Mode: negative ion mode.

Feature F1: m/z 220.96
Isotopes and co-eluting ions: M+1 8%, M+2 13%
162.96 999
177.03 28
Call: Composition C8H5Cl2O3-; not identified further. What was isolated is the M+2 isotope of that ion. Observed at 2450 s. CE 35.

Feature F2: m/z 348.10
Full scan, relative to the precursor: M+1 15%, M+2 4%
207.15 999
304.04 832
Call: Best ion formula, uncertain: C16H18N3O4S-. This scan alone may not settle the call. Observed at 2451 s. CE 35.

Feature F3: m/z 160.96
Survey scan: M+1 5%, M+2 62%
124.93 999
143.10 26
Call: Best ion formula, uncertain: C6H3Cl2O-. This scan alone may not settle the call. Observed at 2450 s. CE 35.

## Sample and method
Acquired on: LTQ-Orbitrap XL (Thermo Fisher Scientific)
Sample: a blank or control run
Title: Comparison of fruit metabolites among developmental stages of Jatropha curcas
